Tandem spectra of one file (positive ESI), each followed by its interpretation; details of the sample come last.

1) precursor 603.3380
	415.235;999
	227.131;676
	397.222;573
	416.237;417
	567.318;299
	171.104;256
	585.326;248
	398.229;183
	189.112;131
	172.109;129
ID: Best ion formula, uncertain: C30H51O12+. RT = 319 s.
Peak formulas, by exact mass: m/z 585.326 C30H49O11+ loss of H2O; m/z 567.318 C30H47O10+ loss of 2 H2O; m/z 415.235 C21H35O8+ loss of C9H16O4; m/z 397.222 C21H33O7+; m/z 227.131 C12H19O4+; m/z 189.112 C9H17O4+; m/z 171.104 C9H15O3+

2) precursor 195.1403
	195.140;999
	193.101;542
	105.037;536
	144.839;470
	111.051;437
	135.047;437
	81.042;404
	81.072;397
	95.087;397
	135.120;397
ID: Best ion formula, uncertain: C12H19O2+. RT = 322 s

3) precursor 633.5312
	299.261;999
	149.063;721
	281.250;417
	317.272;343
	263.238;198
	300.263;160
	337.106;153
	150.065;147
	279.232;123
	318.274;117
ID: Best ion formula, uncertain: C36H73O8+. Another ion of the same compound would help confirm this. (p = 0.63). RT = 338 s.
Peak formulas, by exact mass: m/z 317.272 C18H37O4+; m/z 299.261 C18H35O3+; m/z 281.250 C18H33O2+; m/z 279.232 C18H31O2+; m/z 263.238 C18H31O+

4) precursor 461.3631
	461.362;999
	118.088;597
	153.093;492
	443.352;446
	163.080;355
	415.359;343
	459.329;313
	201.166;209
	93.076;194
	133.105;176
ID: Best ion formula, uncertain: C29H49O4+. A better scan would help confirm this. RT = 373 s

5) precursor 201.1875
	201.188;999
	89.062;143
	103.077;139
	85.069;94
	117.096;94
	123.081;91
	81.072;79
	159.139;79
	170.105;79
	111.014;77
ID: Best ion formula, uncertain: C12H25O2+. RT = 378 s

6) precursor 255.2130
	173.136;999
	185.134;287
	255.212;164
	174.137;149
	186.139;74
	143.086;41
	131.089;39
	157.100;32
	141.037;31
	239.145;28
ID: Candidate ion formulas, none certain: C19H27+, score 0.49. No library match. RT = 390 s

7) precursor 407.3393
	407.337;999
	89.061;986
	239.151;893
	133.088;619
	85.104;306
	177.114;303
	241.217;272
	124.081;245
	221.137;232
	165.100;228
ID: [M+H]+ of C22H46O6; a weak lead is Laureth-5, CCCCCCCCCCCCOCCOCCOCCOCCOCCO or something close to it. RT = 390 s

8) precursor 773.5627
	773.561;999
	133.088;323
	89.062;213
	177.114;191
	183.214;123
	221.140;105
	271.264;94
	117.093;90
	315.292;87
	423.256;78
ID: No formula scored well. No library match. RT = 411 s

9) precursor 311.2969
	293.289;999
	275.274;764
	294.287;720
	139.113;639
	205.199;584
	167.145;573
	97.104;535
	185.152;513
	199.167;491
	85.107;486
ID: Composition C20H39O2+; not identified further. RT = 422 s

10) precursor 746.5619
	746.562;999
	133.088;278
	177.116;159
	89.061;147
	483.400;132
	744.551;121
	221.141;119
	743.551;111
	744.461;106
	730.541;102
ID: Best ion formula, uncertain: C37H80NO13+. This spectrum alone may not be enough to confirm it. RT = 427 s

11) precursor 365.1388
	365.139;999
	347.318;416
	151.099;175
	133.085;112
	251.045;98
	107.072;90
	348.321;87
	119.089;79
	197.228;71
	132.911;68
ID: Composition C20H22NaO5+; not identified further. Another ion of the same compound would help confirm this. RT = 428 s

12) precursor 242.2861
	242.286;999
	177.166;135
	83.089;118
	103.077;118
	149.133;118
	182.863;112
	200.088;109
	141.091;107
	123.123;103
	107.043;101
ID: Best ion formula, uncertain: C16H36N+. Much of the strong signal is not assigned to this ion. RT = 435 s

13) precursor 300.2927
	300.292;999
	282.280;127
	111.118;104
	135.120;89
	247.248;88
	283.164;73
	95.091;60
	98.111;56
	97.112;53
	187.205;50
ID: Best ion formula, uncertain: C18H38NO2+. RT = 437 s

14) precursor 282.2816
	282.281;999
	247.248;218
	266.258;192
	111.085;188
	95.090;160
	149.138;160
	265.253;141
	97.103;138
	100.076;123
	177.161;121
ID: Composition C18H36NO+; not identified further. RT = 437 s

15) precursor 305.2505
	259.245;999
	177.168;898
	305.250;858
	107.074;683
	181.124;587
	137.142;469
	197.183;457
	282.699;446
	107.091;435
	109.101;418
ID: Best ion formula, uncertain: C20H33O2+. Much of the strong signal is not assigned to this ion. RT = 446 s

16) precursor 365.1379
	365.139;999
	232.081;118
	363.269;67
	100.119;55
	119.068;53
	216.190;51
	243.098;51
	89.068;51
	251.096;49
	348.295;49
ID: Best ion formula, uncertain: C20H22NaO5+. Another ion of the same compound would help confirm this. RT = 450 s

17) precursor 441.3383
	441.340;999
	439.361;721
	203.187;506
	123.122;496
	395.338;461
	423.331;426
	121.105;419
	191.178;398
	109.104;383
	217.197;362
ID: Best ion formula, uncertain: C29H45O3+. Much of the strong signal is not assigned to this ion. RT = 453 s

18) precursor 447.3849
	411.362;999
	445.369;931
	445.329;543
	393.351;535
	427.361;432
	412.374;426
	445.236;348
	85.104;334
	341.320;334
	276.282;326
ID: Best ion formula, uncertain: C29H51O3+. Another ion of the same compound would help confirm this. RT = 455 s

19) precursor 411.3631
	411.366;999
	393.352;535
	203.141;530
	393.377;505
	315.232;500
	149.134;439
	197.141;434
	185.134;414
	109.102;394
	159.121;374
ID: Best ion formula, uncertain: C29H47O+. A better scan would help confirm this. Much of the strong signal is not assigned to this ion. RT = 456 s

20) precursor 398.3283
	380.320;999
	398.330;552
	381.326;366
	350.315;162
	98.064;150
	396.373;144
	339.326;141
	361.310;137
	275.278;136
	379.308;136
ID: Best ion formula, uncertain: C23H44NO4+. (p = 0.81). RT = 461 s.
Peak formulas, by exact mass: m/z 398.330 precursor; m/z 380.320 C23H42NO3+ loss of H2O; m/z 339.326 C22H43O2+ loss of CHNO2; m/z 275.278 C20H35+ loss of C3H9NO4

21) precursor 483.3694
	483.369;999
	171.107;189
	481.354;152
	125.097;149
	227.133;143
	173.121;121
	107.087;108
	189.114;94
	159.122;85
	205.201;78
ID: Low-mass fragments fit 107.087 C8H11+. No formula scored well. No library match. RT = 474 s

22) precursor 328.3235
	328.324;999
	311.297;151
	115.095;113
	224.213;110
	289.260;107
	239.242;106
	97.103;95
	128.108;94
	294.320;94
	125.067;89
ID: Best ion formula, uncertain: C20H42NO2+. RT = 476 s

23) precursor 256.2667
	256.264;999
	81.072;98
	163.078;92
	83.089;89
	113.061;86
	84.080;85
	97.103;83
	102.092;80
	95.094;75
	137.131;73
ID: Best ion formula, uncertain: C16H34NO+. This spectrum alone may not be enough to confirm it. RT = 478 s

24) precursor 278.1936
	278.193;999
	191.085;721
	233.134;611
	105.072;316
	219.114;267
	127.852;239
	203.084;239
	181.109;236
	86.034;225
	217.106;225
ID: Best ion formula, uncertain: C20H24N+. RT = 485 s

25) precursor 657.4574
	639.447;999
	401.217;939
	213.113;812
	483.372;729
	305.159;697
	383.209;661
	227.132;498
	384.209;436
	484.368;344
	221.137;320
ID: Neutral losses: H2O to 639.447. No formula scored well. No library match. RT = 490 s

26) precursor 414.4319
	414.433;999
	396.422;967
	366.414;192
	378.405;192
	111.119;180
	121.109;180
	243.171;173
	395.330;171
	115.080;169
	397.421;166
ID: Neutral losses: H2O to 396.422. Candidate ion formulas, none certain: C26H56NO2+, score 0.75. The first would be C26H55NO2 as [M+H]+. If C26H56NO2+: fragment formulas: 396.422 C26H54NO+, 366.414 C25H52N+, 111.119 C8H15+. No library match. RT = 493 s

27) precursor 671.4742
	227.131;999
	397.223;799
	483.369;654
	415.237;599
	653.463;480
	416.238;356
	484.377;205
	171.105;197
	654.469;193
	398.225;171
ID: Best ion formula, uncertain: C37H67O10+. RT = 496 s.
Peak formulas, by exact mass: m/z 653.463 C37H65O9+ loss of H2O; m/z 483.369 C28H51O6+ loss of C9H16O4; m/z 415.237 C21H35O8+; m/z 397.223 C21H33O7+; m/z 227.131 C12H19O4+

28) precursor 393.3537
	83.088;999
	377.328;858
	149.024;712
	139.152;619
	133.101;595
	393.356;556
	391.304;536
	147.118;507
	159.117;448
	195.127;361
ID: No formula scored well. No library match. RT = 503 s

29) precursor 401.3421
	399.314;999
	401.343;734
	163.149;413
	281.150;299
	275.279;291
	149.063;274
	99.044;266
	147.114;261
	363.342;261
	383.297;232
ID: No formula scored well. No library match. RT = 519 s

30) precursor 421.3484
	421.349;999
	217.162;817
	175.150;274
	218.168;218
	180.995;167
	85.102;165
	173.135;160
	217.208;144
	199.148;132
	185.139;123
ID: Best ion formula, uncertain: C30H45O+. A better scan would help confirm this. (p = 0.73). RT = 524 s.
Peak formulas, by exact mass: m/z 421.349 precursor; m/z 217.162 C15H21O+; m/z 199.148 C15H19+; m/z 175.150 C13H19+; m/z 173.135 C13H17+; m/z 85.102 C6H13+

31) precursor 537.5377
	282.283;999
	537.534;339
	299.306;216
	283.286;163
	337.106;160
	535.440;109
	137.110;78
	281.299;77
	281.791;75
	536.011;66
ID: [M+H]+ of C34H68N2O2; a weak lead is N-[2-(hexadecanoylamino)ethyl]hexadecanamide, CCCCCCCCCCCCCCCC(=O)NCCNC(=O)CCCCCCCCCCCCCCC or something close to it. A better scan would help confirm this. (p = 0.60). RT = 537 s.
Peak formulas, by exact mass: m/z 537.534 precursor; m/z 299.306 C18H39N2O+; m/z 282.283 C18H36NO+; m/z 281.299 C18H37N2+
Structure candidates for C34H68N2O2 [M+H]+, most likely first: N-[2-(hexadecanoylamino)ethyl]hexadecanamide, CCCCCCCCCCCCCCCC(=O)NCCNC(=O)CCCCCCCCCCCCCCC: 0.60; something else: 0.40

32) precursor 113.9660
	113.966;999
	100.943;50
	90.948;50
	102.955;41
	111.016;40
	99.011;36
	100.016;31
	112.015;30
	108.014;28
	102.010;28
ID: Reads as inorganic or metal-containing ion. A better scan would help confirm this. (p = 0.78). RT = 600 s

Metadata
Source: Homo sapiens
MS platform: maXis
Preparation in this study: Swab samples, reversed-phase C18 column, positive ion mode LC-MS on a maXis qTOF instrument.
Method: C18 column, positive mode, maXis
Material: skin swab, navel
Dataset: Surferbiome Morocco
